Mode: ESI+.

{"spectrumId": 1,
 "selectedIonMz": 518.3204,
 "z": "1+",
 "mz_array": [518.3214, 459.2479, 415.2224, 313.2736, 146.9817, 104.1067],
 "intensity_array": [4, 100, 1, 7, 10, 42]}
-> Likely the lipid LPC 16:0 (C24H50NO7P, [M+Na]+). Observed at 454 s.
Peak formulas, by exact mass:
518.3214 C24H50NNaO7P+ (precursor)
459.2479 C21H41NaO7P+ (C3H9N lost)
313.2736 C19H37O3+
146.9817 C2H5NaO4P+
104.1067 C5H14NO+

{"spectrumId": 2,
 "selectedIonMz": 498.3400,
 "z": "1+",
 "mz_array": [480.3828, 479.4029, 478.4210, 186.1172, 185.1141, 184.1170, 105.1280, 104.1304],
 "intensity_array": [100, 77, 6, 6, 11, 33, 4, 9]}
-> Ion formula probably C27H48NO7+. This scan alone may not settle the call. Some main peaks are unassigned, so the spectrum may be mixed. Observed at 455 s.

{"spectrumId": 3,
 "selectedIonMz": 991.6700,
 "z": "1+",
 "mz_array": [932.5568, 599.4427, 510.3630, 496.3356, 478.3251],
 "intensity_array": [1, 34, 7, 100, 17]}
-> The ion is C48H101N2O14P2+. This scan alone may not settle the call. Observed at 462 s.

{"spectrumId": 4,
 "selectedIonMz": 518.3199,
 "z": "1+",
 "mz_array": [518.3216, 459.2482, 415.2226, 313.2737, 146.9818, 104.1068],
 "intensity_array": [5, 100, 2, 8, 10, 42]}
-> Likely the lipid LPC 16:0 (C24H50NO7P, [M+Na]+). Observed at 462 s.
Peak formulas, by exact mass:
518.3216 C24H50NNaO7P+ (precursor)
459.2482 C21H41NaO7P+ (C3H9N lost)
313.2737 C19H37O3+
146.9818 C2H5NaO4P+
104.1068 C5H14NO+

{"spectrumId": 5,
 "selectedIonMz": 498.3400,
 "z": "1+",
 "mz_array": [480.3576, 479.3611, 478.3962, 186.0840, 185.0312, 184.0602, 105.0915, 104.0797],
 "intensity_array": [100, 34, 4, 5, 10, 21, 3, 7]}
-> Ion formula probably C27H48NO7+. This scan alone may not settle the call. Some main peaks are unassigned, so the spectrum may be mixed. Observed at 464 s.

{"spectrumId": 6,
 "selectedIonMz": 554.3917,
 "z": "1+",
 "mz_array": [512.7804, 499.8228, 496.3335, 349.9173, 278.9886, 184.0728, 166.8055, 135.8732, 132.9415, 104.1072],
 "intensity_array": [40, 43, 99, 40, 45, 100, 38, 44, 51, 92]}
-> Ion formula probably C26H57N3O7P+. This scan alone may not settle the call. Observed at 464 s.

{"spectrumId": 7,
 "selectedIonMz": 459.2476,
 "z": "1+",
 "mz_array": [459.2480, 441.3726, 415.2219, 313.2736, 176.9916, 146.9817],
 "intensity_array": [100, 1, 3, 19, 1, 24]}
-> [M+Na]+ of C21H41O7P; a weak lead is C=COP(=O)(O)OCC(O)COC(=O)CCCCCCCCCCCCCCC or something close to it. Likely class: Glycerophospholipids. Observed at 464 s.
Peak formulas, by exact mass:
459.2480 C21H41NaO7P+ (precursor)
415.2219 C19H37NaO6P+ (C2H4O lost)
313.2736 C19H37O3+
146.9817 C2H5NaO4P+
Structure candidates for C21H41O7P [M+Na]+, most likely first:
C=COP(=O)(O)OCC(O)COC(=O)CCCCCCCCCCCCCCC: 25%
CCCCCCCCCCCCCCCC(=O)OCC(O)COP1(=O)OCCO1 (in silico): 10%
other: 65%

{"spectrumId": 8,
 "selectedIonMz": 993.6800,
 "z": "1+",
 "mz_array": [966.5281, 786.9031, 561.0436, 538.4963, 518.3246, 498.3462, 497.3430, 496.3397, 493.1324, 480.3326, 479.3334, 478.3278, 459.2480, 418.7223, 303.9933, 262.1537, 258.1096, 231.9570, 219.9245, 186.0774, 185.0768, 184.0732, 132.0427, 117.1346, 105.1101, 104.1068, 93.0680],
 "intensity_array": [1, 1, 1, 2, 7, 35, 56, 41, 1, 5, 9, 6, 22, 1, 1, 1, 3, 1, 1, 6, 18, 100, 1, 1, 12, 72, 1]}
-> Ion formula probably C48H101N2O14P2+. The selected precursor is its M+2 isotope peak. Observed at 465 s.

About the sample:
Organism or sample type: Homo sapiens
Acquired on: LTQ Velos ETD
Sample: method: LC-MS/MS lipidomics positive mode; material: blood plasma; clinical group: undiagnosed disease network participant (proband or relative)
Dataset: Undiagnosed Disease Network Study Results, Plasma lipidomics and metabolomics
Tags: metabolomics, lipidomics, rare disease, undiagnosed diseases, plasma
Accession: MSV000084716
